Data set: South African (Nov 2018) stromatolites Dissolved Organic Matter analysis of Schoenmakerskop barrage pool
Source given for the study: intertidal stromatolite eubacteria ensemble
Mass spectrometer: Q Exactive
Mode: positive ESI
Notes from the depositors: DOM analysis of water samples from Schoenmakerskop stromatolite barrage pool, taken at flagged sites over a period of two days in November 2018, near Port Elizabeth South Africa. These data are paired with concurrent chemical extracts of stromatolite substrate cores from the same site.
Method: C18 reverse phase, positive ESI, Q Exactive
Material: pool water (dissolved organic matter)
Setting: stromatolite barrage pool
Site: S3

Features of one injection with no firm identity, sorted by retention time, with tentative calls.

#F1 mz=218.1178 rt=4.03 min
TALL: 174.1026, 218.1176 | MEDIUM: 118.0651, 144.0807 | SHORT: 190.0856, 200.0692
Likely formula C13H15NO2 ([M+H]+, ion C13H16NO2+).

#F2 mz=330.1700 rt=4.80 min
TALL: 330.1710 [C19H24NO4+ (precursor)] | MEDIUM: 100.0505, 107.0490 [C7H7O+], 150.0912 [C9H12NO+], 295.1176, 312.1605 | SHORT: 107.0854 [C8H11+], 124.0392 [C6H6NO2+], 203.1062 [C13H15O2+], 249.1121 [C14H17O4+ loss of C5H7N], 256.1331 [C16H18NO2+ loss of C3H6O2], 267.1224, 268.1697 [C18H22NO+ loss of CH2O3], 277.1066, 277.1431 [C16H21O4+ loss of C3H3N], 295.1539, 312.1250, 313.1267
Ion formula probably C19H24NO4+. Confidence 0.82.

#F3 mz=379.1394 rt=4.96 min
TALL: 123.0804, 199.1113 [C14H15O+], 213.1267 [C15H17O+], 227.1064 [C15H15O2+], 229.1217 [C15H17O2+], 255.1383 [C17H19O2+], 297.1484, 301.1438 [C18H21O4+ loss of CH2O4], 315.1231 [C18H19O5+ loss of CH2O2 + H2O], 315.1595, 333.1337 [C18H21O6+ loss of CH2O2], 333.1719, 343.1547, 361.1282 [C19H21O7+ loss of H2O], 361.1671, 379.1376 [C19H23O8+ (precursor)] | MEDIUM: 161.0960 [C11H13O+], 241.1219 [C16H17O2+]
Ion formula C19H23O8+; adduct and structure open. Confidence 0.98.

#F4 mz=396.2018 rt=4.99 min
TALL: 315.1225 [C18H19O5+ loss of C2H11NO2], 315.1590 [C19H23O4+ loss of CH7NO3], 333.1329 [C18H21O6+ loss of C2H9NO], 343.1543 [C20H23O5+ loss of 2 H2O + NH3], 361.1277, 361.1654 [C20H25O6+ loss of H2O + NH3], 379.1382, 379.1772 | MEDIUM: 229.1224 [C15H17O2+], 273.1123, 287.1281 [C17H19O4+], 297.1120 [C18H17O4+ loss of C2H13NO3], 297.1483 [C19H21O3+ loss of CH9NO4], 301.1432 [C18H21O4+ loss of C2H9NO3], 307.0708, 333.1699 [C19H25O5+ loss of CH5NO2], 343.1168, 378.1552
Likely formula C20H26O7 ([M+NH4]+, ion C20H30NO7+). Confidence 0.96.

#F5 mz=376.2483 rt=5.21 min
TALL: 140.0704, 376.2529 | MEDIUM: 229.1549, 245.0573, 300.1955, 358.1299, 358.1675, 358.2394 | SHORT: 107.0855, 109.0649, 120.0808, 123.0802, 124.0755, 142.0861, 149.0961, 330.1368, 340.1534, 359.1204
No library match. No formula scored well. By mass alone: 149.0961 C10H13O+, 142.0861 C7H12NO2+, 140.0704 C7H10NO2+, 124.0755 C7H10NO+, 120.0808 C8H10N+, 109.0649 C7H9O+, 107.0855 C8H11+.

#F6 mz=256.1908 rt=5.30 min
TALL: 102.0549 [C4H8NO2+], 120.0655 [C4H10NO3+], 126.0913 [C7H12NO+], 188.1279 [C9H18NO3+ loss of C5H8], 221.1172, 238.2163, 239.1262, 241.1212, 256.1916 [C14H26NO3+ (precursor)] | MEDIUM: 148.1119, 161.0961 [C11H13O+ loss of C3H13NO2], 175.1122 [C12H15O+ loss of C2H11NO2], 179.1062 [C11H15O2+ loss of C3H11NO], 193.1219 [C12H17O2+ loss of C2H9NO], 195.0983, 203.0699, 203.1063, 227.1055
Ion formula probably C14H26NO3+. Confidence 0.65.

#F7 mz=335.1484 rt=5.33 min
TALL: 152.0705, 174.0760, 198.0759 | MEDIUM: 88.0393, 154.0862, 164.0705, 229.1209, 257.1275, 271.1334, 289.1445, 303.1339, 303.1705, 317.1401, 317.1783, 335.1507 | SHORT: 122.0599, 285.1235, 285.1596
Ion formula probably C18H23O6+. May be an in-source fragment. Some main peaks are unassigned, so the spectrum may be mixed.

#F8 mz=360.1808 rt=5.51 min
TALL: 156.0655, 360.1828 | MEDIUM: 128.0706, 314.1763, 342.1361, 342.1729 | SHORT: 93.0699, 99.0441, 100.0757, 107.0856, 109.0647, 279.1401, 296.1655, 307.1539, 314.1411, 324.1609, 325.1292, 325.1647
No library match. No formula scored well. By mass alone: 156.0655 C7H10NO3+, 128.0706 C6H10NO2+, 109.0647 C7H9O+, 107.0856 C8H11+, 100.0757 C5H10NO+, 99.0441 C5H7O2+, 93.0699 C7H9+.

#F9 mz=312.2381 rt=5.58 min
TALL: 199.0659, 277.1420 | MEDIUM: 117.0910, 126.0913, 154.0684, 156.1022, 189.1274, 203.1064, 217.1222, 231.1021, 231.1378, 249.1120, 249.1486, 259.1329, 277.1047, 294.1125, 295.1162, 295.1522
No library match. No formula scored well.

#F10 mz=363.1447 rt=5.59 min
TALL: 164.0706, 241.1221 [C16H17O2+], 255.1379 [C17H19O2+], 259.1324 [C16H19O3+], 283.1329 [C18H19O3+ loss of CH4O4], 301.1440 [C18H21O4+ loss of CH2O3], 319.1544 [C18H23O5+ loss of CO2], 329.1385, 329.1751, 347.1490, 347.1871 | MEDIUM: 135.0803 [C9H11O+], 161.0962 [C11H13O+], 173.0960 [C12H13O+], 189.0907 [C12H13O2+], 199.1117 [C14H15O+], 213.1271 [C15H17O+], 273.1486 [C17H21O3+ loss of C2H2O4]
Ion formula C19H23O7+; adduct and structure open. Confidence 0.99.

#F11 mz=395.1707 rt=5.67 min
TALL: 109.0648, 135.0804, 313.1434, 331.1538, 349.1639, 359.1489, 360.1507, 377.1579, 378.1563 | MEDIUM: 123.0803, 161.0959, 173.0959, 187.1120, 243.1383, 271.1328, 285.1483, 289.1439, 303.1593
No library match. No formula scored well. Losses from the precursor: 2 H2O to 359.1489, CH2O2 to 349.1639, CH2O2 + H2O to 331.1538. By mass alone: 135.0804 C9H11O+, 109.0648 C7H9O+.

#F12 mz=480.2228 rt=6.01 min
TALL: 381.1701 [C23H25O5+ loss of CH9NO4], 399.1830, 427.1734 [C24H27O7+ loss of 2 H2O + NH3], 445.1873, 463.2052 | MEDIUM: 107.0855 [C8H11+], 161.0963 [C11H13O+], 255.1015 [C16H15O3+], 293.1541, 309.1491, 311.1643 [C20H23O3+], 339.1591 [C21H23O4+], 355.1536 [C21H23O5+], 357.1698 [C21H25O5+], 371.1858 [C22H27O5+], 385.1657 [C22H25O6+ loss of C2H9NO3], 409.1603, 417.1979 [C19H31NO9+•]
Ion formula probably C24H34NO9+. Confidence 0.82.

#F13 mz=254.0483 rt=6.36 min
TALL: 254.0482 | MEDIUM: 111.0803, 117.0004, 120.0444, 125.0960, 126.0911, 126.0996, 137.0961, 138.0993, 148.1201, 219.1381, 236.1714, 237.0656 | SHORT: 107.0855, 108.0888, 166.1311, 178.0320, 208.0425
Ion formula probably C11H12NO4S+.

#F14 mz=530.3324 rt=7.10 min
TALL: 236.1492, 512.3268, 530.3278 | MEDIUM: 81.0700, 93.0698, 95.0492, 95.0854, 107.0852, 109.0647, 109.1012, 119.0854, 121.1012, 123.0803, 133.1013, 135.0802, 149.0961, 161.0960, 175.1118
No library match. No formula scored well. By mass alone: 149.0961 C10H13O+, 135.0802 C9H11O+, 119.0854 C9H11+, 109.1012 C8H13+, 109.0647 C7H9O+, 107.0852 C8H11+, 95.0854 C7H11+, 95.0492 C6H7O+, 93.0698 C7H9+, 81.0700 C6H9+.

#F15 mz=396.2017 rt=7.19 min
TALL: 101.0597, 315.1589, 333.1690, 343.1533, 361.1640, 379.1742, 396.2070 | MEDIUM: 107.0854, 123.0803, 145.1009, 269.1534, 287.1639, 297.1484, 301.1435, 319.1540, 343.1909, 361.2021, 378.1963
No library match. Candidate ion formulas, none certain: C20H30NO7+, score 0.89. Top candidate: [M+NH4]+ of C20H26O7. Assuming C20H30NO7+: fragments: 379.1742 C20H27O7+, 361.1640 C20H25O6+, 343.1533 C20H23O5+, 333.1690 C19H25O5+, 319.1540 C18H23O5+, 315.1589 C19H23O4+, 301.1435 C18H21O4+, 297.1484 C19H21O3+, 287.1639 C18H23O3+, 269.1534 C18H21O2+, 145.1009 C11H13+, 107.0854 C8H11+, 101.0597 C5H9O2+. Losses from the precursor: NH3 to 379.1742, H2O + NH3 to 361.1640.

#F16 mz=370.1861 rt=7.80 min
TALL: 136.0617, 279.1226 [C15H19O5+ loss of C3H9NO2] | MEDIUM: 189.1272 [C13H17O+], 261.1121 [C15H17O4+] | SHORT: 95.0854 [C7H11+], 107.0854 [C8H11+], 119.0854 [C9H11+], 133.1011, 135.0804 [C9H11O+], 139.0753 [C8H11O2+], 150.0774, 159.1168 [C12H15+], 161.0959 [C11H13O+], 171.1168 [C13H15+], 187.1115 [C13H15O+], 215.1067, 233.1173 [C14H17O3+], 335.1847
Likely formula C18H24O7 ([M+NH4]+, ion C18H28NO7+). Confidence 0.91.

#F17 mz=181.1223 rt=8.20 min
TALL: 181.1222 [C11H17O2+ (precursor)] | MEDIUM: 107.0855 [C8H11+ loss of C3H6O2], 121.1011, 135.1167 [C10H15+ loss of CH2O2], 163.1117 [C11H15O+ loss of H2O] | SHORT: 79.0544 [C6H7+], 81.0700 [C6H9+], 83.0492 [C5H7O+ loss of C6H10O], 93.0699 [C7H9+ loss of C4H8O2], 95.0855 [C7H11+ loss of C4H6O2], 111.0441 [C6H7O2+ loss of C5H10], 123.0803, 123.1167 [C9H15+ loss of C2H2O2], 125.0596 [C7H9O2+ loss of C4H8], 135.0804 [C9H11O+ loss of C2H6O], 139.0753 [C8H11O2+ loss of C3H6], 145.1011 [C11H13+ loss of 2 H2O], 163.0754
[M+H]+ of C11H16O2; probably Dihydroactinidiolide, CC1(C)CCCC2(C)OC(=O)C=C12 or a near isomer. Likely class: Benzofurans. Confidence 0.76.
Possible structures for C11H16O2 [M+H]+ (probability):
- 0.41 Dihydroactinidiolide, CC1(C)CCCC2(C)OC(=O)C=C12
- 0.59 not listed

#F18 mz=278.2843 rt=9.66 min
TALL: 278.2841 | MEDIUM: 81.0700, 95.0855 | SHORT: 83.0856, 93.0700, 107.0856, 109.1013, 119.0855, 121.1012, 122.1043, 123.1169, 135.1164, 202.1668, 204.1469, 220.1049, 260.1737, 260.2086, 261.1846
Likely formula C19H35N ([M+H]+, ion C19H36N+).

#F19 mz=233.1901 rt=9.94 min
TALL: 187.1480 [C14H19+ loss of C2H6O], 215.1431, 233.1900 [C16H25O+ (precursor)] | MEDIUM: 95.0855 [C7H11+], 105.0699 [C8H9+], 107.0854 [C8H11+], 119.0855 [C9H11+], 121.0647 [C8H9O+], 131.0854 [C10H11+], 133.1010, 145.1011 [C11H13+ loss of C5H12O], 159.0804, 159.1168 [C12H15+ loss of C4H10O], 163.0753, 173.0959, 173.1324 [C13H17+ loss of C3H8O], 177.0907, 177.1270 [C12H17O+ loss of C4H8]
Ion formula C16H25O+; adduct and structure open. Confidence 0.99.

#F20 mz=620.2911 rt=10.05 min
TALL: 97.0647 [C6H9O+], 107.0855 [C8H11+], 155.0704 [C8H11O3+] | MEDIUM: 81.0698 [C6H9+], 93.0700 [C7H9+], 95.0490 [C6H7O+], 95.0853 [C7H11+], 105.0699 [C8H9+], 109.0647 [C7H9O+], 109.1013 [C8H13+], 119.0855 [C9H11+], 121.1011, 125.0961 [C8H13O+], 133.1009, 159.1168 [C12H15+], 175.1118 [C12H15O+], 184.0735 [C9H12O4+•], 602.3054
Ion formula probably C28H46NO14+. Confidence 0.69.

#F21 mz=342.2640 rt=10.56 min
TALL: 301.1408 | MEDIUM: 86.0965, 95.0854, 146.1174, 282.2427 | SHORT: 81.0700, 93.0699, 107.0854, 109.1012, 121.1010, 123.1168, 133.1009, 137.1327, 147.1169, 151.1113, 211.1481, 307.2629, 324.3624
Ion formula probably C19H36NO4+. Some main peaks are unassigned, so the spectrum may be mixed.

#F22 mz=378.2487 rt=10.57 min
TALL: 129.0181 [C5H5O4+], 185.0807 [C9H13O4+] | MEDIUM: 95.0854 [C7H11+], 259.1533 [C13H23O5+] | SHORT: 81.0699 [C6H9+], 89.0596 [C4H9O2+], 93.0701 [C7H9+], 105.0697 [C8H9+], 107.0855 [C8H11+], 109.1011 [C8H13+], 119.0855 [C9H11+], 121.1011, 127.0751 [C7H11O2+], 133.1010, 135.1168 [C10H15+], 145.1012 [C11H13+], 147.1167 [C11H15+], 157.0131 [C6H5O5+]
[M+NH4]+ of C18H32O7; best candidate, uncertain: Tributyl citrate, CCCCOC(=O)CC(O)(CC(=O)OCCCC)C(=O)OCCCC. This scan alone may not settle the call. Confidence 0.57.
Possible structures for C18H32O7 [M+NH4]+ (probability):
- 0.57 Tributyl citrate, CCCCOC(=O)CC(O)(CC(=O)OCCCC)C(=O)OCCCC
- 0.05 tris(2-methylpropyl) 2-hydroxypropane-1,2,3-tricarboxylate, CC(C)COC(=O)CC(O)(CC(=O)OCC(C)C)C(=O)OCC(C)C
- 0.38 not listed

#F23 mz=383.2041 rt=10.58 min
TALL: 81.0700 [C6H9+], 93.0699 [C7H9+], 95.0855 [C7H11+], 105.0699 [C8H9+], 107.0855 [C8H11+], 109.1012 [C8H13+], 119.0854 [C9H11+], 121.1009, 133.1012, 135.1168 [C10H15+], 145.1011 [C11H13+], 157.1013 [C12H13+], 159.1168 [C12H15+], 365.2477 | MEDIUM: 109.0648 [C7H9O+], 123.1168 [C9H15+], 135.0805 [C9H11O+], 147.1167 [C11H15+]
Likely formula C18H32O7 ([M+Na]+, ion C18H32NaO7+). This ion alone may not settle the call. Confidence 0.86.

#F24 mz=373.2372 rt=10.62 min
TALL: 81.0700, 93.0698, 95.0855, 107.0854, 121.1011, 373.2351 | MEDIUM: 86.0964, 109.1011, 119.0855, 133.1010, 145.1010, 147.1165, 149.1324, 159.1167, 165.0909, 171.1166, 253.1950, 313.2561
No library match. No formula scored well. By mass alone: 171.1166 C13H15+, 159.1167 C12H15+, 149.1324 C11H17+, 147.1165 C11H15+, 145.1010 C11H13+, 119.0855 C9H11+, 109.1011 C8H13+, 107.0854 C8H11+, 95.0855 C7H11+, 93.0698 C7H9+, 86.0964 C5H12N+, 81.0700 C6H9+.

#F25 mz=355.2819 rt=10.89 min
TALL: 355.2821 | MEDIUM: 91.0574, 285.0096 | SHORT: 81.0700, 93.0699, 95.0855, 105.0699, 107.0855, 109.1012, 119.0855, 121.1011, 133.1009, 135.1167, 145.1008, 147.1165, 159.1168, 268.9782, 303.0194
Ion formula C19H40NaO4+; adduct and structure open. This ion alone may not settle the call.

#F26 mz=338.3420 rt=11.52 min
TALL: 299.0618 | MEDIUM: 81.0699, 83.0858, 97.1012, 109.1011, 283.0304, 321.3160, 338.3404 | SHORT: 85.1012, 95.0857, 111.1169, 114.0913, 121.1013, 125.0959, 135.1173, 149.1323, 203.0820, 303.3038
Ion formula C22H44NO+; adduct and structure open. Some main peaks are unassigned, so the spectrum may be mixed.
